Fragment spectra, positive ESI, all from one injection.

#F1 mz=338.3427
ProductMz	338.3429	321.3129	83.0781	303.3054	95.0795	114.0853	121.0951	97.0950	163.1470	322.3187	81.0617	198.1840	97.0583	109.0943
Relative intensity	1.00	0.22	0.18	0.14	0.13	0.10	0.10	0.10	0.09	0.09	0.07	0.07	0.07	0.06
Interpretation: Likely the lipid FA 22:1 amide (C22H43NO, [M+H]+). It comes off at 467 s.

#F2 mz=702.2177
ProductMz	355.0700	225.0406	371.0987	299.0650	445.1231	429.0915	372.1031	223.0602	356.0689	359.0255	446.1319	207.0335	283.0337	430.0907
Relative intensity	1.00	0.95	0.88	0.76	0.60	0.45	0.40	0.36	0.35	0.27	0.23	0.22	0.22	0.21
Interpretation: Reads as siloxane background ion. A better scan would help confirm this. (p = 0.92). It comes off at 476 s.

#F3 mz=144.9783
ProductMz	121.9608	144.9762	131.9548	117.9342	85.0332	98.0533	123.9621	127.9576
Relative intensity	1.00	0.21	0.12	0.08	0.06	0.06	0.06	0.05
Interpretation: Reads as inorganic or metal-containing ion. A better scan would help confirm this. (p = 0.59). It comes off at 496 s.

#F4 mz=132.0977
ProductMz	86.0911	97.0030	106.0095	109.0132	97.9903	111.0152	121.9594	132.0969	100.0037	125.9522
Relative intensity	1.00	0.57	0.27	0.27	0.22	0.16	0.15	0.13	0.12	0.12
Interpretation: Neutral losses: CH2O2 to 86.0911. It comes off at 497 s.

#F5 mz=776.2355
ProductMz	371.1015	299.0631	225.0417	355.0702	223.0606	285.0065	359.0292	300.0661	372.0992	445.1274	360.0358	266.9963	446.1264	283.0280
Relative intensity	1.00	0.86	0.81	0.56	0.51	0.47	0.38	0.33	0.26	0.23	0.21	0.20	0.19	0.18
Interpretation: Reads as siloxane background ion. A better scan would help confirm this. (p = 0.93). It comes off at 505 s.

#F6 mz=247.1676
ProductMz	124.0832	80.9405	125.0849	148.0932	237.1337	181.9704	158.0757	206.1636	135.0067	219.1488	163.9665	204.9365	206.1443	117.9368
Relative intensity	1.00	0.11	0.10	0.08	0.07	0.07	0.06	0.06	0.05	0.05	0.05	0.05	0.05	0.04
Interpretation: Ion formula probably C12H19N6+. A better scan would help confirm this. Some main peaks are unassigned, so the spectrum may be mixed. It comes off at 521 s.

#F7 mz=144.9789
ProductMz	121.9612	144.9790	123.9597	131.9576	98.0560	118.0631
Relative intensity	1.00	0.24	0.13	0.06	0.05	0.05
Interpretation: Reads as inorganic or metal-containing ion. (p = 0.80). It comes off at 531 s.

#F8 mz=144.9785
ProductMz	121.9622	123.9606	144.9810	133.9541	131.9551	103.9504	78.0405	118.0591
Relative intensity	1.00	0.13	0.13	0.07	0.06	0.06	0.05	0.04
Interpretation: Reads as inorganic or metal-containing ion. (p = 0.80). It comes off at 532 s.

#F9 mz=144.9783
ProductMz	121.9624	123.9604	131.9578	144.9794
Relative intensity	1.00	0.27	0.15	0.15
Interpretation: Reads as inorganic or metal-containing ion. (p = 0.80). It comes off at 532 s.

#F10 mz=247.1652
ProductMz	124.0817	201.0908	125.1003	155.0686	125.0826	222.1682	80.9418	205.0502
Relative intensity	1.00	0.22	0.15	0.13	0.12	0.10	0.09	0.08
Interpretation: Ion formula probably C12H19N6+. A better scan would help confirm this. Some main peaks are unassigned, so the spectrum may be mixed. It comes off at 533 s.

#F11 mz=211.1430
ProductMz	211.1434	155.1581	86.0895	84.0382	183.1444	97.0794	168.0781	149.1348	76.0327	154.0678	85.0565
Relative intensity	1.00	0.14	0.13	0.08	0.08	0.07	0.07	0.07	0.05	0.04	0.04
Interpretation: The ion is C11H19N2O2+. A better scan would help confirm this. It comes off at 551 s.

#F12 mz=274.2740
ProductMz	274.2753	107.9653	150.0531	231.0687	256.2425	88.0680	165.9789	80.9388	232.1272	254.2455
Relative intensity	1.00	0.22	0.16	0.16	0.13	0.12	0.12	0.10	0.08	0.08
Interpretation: Ion formula probably C16H36NO2+. It comes off at 552 s.

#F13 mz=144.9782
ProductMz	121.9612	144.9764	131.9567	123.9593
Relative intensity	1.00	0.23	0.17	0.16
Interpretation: Reads as inorganic or metal-containing ion. (p = 0.80). It comes off at 553 s.

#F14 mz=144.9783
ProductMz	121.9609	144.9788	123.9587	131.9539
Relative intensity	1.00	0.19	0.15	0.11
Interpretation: Reads as inorganic or metal-containing ion. A better scan would help confirm this. (p = 0.78). It comes off at 553 s.

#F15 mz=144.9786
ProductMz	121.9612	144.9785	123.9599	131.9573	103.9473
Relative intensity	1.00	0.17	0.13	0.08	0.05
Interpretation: Reads as inorganic or metal-containing ion. A better scan would help confirm this. (p = 0.74). It comes off at 554 s.

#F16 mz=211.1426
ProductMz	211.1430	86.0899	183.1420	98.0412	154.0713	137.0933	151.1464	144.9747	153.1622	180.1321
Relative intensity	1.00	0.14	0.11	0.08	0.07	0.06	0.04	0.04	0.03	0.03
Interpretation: The ion is C11H19N2O2+. A better scan would help confirm this. It comes off at 555 s.

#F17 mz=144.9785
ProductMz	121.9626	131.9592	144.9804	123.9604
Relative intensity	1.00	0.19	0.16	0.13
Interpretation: Reads as inorganic or metal-containing ion. A better scan would help confirm this. (p = 0.64). It comes off at 555 s.

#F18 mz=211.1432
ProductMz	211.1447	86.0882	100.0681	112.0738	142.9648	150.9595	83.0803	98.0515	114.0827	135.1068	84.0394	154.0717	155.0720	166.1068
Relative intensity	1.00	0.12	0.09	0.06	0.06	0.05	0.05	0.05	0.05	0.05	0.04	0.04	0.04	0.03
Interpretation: Ion formula probably C11H19N2O2+. A better scan would help confirm this. It comes off at 556 s.

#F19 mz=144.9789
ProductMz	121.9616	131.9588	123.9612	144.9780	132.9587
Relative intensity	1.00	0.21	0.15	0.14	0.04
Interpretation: Reads as inorganic or metal-containing ion. (p = 0.80). It comes off at 556 s.

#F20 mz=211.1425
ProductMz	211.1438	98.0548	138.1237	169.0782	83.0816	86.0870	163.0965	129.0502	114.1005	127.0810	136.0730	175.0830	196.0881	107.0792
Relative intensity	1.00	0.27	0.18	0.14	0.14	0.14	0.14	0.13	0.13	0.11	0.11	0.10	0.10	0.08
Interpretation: Ion formula probably C11H19N2O2+. A better scan would help confirm this. Some main peaks are unassigned, so the spectrum may be mixed. It comes off at 556 s.

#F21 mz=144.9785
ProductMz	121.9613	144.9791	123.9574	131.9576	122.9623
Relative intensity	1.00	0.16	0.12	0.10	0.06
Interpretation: Reads as inorganic or metal-containing ion. A better scan would help confirm this. (p = 0.74). It comes off at 558 s.

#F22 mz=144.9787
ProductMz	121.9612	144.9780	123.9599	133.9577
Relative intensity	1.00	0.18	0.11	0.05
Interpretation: Reads as inorganic or metal-containing ion. A better scan would help confirm this. (p = 0.74). It comes off at 560 s.

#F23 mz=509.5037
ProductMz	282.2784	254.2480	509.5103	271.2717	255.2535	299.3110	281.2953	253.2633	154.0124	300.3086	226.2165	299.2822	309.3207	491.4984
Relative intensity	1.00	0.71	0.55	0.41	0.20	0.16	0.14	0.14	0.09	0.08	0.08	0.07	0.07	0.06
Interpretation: Ranked ion formulas (unconfirmed): C32H65N2O2+, score 0.33. It comes off at 560 s.

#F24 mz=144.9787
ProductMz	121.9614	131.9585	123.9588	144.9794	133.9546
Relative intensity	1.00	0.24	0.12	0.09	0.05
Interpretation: Reads as inorganic or metal-containing ion. A better scan would help confirm this. (p = 0.64). It comes off at 560 s.

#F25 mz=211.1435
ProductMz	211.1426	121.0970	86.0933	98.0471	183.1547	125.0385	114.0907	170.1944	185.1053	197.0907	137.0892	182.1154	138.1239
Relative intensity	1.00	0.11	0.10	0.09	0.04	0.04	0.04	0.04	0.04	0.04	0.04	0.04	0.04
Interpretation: Ion formula probably C11H19N2O2+. It comes off at 561 s.

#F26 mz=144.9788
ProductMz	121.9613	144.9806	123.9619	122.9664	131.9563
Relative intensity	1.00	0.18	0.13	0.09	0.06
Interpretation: Reads as inorganic or metal-containing ion. (p = 0.80). It comes off at 561 s.

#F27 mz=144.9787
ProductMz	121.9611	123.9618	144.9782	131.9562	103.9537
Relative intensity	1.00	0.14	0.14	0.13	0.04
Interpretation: Reads as inorganic or metal-containing ion. A better scan would help confirm this. (p = 0.68). It comes off at 562 s.

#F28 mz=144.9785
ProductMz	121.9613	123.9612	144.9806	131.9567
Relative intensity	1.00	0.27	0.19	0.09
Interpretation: Reads as inorganic or metal-containing ion. A better scan would help confirm this. (p = 0.74). It comes off at 563 s.

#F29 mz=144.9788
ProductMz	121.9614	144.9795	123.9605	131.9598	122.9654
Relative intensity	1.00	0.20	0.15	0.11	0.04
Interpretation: Reads as inorganic or metal-containing ion. (p = 0.80). It comes off at 563 s.

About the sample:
MS platform: maXis
This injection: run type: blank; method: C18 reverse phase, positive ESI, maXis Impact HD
Dataset: HMP cultures full set
MassIVE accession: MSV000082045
